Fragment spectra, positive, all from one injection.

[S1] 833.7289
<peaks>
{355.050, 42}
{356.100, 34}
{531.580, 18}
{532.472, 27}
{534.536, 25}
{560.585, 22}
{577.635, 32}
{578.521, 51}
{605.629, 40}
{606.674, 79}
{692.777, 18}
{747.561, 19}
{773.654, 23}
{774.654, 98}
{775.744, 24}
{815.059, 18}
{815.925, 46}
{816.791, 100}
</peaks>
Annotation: Ion formula probably C51H97N2O6+. This ion alone may not settle the call. Retention 4066 s.

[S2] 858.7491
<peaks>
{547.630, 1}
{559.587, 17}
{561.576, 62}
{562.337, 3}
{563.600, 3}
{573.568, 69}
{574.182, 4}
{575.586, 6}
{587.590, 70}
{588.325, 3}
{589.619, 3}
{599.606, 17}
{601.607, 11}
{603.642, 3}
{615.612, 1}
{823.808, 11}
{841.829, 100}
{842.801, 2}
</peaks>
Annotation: The ion is C54H100NO6+. This scan alone may not settle the call. Much of the strong signal is not assigned to this ion. Retention 4113 s.

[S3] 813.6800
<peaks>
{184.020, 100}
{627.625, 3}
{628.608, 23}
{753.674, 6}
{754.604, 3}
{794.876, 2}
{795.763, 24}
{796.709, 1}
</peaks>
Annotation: Ion formula probably C47H94N2O6P+. This scan alone may not settle the call. Retention 4040 s.

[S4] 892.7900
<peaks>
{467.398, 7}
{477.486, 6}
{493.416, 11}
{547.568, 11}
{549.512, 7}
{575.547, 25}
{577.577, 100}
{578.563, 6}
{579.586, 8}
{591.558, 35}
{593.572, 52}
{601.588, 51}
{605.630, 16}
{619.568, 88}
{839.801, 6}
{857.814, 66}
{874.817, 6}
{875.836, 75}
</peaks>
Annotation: Ion formula probably C55H106NO7+. The call may need more than this one scan. Retention 4070 s.

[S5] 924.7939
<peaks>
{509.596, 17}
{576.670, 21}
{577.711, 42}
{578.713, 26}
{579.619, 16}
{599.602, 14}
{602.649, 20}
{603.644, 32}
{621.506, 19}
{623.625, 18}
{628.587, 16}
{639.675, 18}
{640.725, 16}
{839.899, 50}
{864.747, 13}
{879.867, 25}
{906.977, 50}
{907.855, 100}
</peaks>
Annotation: Ion formula probably C59H106NO6+. Retention 4102 s.

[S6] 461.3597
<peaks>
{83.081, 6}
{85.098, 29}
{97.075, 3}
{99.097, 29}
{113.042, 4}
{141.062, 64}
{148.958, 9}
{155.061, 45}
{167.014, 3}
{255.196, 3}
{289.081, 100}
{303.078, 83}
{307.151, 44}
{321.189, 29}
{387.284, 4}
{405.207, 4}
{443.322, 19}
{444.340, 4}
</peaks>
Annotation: The ion is C29H49O4+. This scan alone may not settle the call. Much of the strong signal is not assigned to this ion. Retention 4011 s.

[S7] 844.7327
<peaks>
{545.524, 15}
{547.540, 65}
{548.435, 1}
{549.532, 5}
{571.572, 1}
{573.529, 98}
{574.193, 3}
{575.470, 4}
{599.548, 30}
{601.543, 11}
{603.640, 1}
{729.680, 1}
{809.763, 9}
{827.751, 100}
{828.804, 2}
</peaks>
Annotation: Ion formula probably C53H98NO6+. Estimated probability 0.79. Retention 4085 s.
Fragment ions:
547.540 = C37H71O2+

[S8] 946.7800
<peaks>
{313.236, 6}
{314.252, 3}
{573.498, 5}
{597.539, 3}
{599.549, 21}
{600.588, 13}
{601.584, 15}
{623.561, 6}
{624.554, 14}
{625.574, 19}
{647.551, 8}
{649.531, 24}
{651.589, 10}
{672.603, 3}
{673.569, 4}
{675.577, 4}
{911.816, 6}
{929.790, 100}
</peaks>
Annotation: Ion formula probably C61H104NO6+. Retention 4096 s.

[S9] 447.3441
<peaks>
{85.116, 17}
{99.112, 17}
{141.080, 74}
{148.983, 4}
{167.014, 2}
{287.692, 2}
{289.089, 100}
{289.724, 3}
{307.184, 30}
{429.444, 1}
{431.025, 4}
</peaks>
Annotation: Ion formula probably C28H47O4+. This scan alone may not settle the call. Much of the strong signal is not assigned to this ion. Retention 4013 s.

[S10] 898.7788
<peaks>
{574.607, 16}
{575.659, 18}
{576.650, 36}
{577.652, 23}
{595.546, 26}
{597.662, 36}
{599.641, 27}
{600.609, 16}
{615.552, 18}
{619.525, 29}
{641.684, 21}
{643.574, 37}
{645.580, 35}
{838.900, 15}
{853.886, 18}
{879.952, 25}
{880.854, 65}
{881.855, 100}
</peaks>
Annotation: Ion formula probably C57H104NO6+. Retention 4089 s.

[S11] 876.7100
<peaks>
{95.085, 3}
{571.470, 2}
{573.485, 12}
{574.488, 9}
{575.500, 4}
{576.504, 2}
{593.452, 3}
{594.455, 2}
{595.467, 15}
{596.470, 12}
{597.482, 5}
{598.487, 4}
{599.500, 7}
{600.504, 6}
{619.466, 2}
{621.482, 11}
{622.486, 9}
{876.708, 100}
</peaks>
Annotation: Ion formula probably C55H96NaO6+. Retention 4099 s.

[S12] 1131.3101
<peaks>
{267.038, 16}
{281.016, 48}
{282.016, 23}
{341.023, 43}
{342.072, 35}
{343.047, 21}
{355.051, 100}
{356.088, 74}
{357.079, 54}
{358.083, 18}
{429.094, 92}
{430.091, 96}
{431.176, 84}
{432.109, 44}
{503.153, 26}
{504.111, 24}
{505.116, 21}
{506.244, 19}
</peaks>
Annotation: Ion formula probably C50H60NaO28+. Estimated probability 0.52. Retention 4091 s.
Fragment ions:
342.072 = C18H14O7+•
343.047 = C8H16NaO13+
356.088 = C19H16O7+•
503.153 = C25H27O11+
506.244 = C34H34O4+•

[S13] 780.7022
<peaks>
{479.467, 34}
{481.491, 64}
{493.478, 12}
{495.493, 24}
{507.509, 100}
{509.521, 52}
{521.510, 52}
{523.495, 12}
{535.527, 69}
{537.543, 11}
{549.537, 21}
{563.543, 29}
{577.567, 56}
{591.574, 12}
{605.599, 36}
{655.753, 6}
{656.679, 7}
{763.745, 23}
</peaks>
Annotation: Ion formula probably C48H94NO6+. Retention 4099 s.

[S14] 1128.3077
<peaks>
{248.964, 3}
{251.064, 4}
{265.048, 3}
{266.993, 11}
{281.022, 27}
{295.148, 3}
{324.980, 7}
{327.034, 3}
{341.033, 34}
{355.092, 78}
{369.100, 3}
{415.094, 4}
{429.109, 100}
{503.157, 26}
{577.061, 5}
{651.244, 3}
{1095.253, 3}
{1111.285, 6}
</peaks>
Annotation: Likely siloxane background ion. This scan alone may not settle the call. Estimated probability 0.93. Retention 4091 s.

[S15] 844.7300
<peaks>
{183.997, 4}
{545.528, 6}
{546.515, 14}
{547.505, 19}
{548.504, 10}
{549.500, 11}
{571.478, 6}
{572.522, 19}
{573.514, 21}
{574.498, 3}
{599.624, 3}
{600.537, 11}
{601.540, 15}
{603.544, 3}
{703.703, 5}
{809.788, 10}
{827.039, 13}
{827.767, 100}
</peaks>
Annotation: Ion formula probably C53H98NO6+. This scan alone may not settle the call. Much of the strong signal is not assigned to this ion. Retention 4024 s.

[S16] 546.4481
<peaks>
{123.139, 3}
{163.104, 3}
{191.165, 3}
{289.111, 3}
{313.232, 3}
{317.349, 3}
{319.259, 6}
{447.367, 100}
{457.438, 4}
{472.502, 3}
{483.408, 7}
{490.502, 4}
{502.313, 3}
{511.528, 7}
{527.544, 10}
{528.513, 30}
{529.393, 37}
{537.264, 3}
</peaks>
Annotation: Ion formula probably C34H60NO4+. Estimated probability 0.76. Retention 4022 s.
Fragment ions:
447.367 = C28H49NO3+•

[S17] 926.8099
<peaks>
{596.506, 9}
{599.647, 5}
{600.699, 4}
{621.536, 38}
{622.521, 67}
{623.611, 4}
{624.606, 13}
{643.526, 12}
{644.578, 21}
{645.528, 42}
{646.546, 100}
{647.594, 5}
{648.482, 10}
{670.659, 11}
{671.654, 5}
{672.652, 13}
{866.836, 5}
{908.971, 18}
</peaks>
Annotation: Ion formula probably C59H108NO6+. Retention 4088 s.

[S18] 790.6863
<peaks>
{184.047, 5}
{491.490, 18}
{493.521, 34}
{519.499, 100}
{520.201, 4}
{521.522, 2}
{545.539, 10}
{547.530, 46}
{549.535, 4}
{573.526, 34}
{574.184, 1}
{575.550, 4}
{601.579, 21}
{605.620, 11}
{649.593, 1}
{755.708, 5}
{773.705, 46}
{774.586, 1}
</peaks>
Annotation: The ion is C49H92NO6+. This scan alone may not settle the call. Estimated probability 0.98. Retention 3995 s.
Fragment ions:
601.579 = C40H75NO2+•
605.620 = C41H81O2+ (loss of C8H11NO4)

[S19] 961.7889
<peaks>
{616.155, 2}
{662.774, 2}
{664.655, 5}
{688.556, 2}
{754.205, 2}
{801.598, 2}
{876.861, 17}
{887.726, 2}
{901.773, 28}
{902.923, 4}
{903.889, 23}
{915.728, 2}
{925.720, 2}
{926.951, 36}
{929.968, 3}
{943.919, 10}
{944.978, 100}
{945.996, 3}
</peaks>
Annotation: Ion formula probably C61H105N2O6+. This ion alone may not settle the call. Much of the strong signal is not assigned to this ion. Retention 4114 s.

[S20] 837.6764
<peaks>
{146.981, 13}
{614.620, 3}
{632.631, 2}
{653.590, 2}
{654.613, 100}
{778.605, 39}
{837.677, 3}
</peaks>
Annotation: Likely the lipid SM 42:1;O2 (C47H95N2O6P, [M+Na]+). Estimated probability 0.83. Retention 4025 s.
Fragment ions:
146.981 = C2H5NaO4P+
778.605 = C44H86NNaO6P+ (loss of C3H9N)
837.677 = C47H95N2NaO6P+ (precursor)

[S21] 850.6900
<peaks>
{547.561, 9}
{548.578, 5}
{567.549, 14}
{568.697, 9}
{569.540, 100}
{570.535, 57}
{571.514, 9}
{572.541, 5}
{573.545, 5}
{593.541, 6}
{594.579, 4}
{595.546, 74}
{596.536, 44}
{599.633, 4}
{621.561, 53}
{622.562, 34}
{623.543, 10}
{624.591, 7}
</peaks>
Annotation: Ion formula probably C53H94NaO6+. The selected precursor is its M+1 isotope peak. Retention 4088 s.

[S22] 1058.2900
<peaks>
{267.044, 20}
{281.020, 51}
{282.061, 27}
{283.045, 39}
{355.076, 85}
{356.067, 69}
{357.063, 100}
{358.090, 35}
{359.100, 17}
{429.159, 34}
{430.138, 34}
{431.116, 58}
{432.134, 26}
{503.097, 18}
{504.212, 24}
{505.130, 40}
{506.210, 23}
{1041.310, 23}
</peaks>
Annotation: Likely siloxane background ion. This scan alone may not settle the call. Estimated probability 0.93. Retention 4046 s.

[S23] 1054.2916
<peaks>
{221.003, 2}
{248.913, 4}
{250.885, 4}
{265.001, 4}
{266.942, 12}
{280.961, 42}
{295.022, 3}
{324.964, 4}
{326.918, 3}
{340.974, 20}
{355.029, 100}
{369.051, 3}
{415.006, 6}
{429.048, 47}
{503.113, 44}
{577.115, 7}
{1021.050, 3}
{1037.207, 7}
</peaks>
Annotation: Likely siloxane background ion. This scan alone may not settle the call. Estimated probability 0.93. Retention 4042 s.

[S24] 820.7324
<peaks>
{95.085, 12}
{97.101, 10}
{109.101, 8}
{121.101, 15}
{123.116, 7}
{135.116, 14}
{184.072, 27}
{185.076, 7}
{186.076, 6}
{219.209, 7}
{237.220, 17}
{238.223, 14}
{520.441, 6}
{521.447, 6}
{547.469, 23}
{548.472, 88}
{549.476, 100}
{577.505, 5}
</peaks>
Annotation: Ion formula probably C51H98NO6+. This scan alone may not settle the call. Retention 4061 s.

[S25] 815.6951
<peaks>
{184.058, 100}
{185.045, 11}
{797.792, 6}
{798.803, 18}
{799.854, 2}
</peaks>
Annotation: Ion formula probably C47H96N2O6P+. Much of the strong signal is not assigned to this ion. Retention 3997 s.

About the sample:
Organism or sample type: Mus musculus
Mass spectrometer: LTQ Orbitrap Velos
Time: 2 days
Material: lung
Method: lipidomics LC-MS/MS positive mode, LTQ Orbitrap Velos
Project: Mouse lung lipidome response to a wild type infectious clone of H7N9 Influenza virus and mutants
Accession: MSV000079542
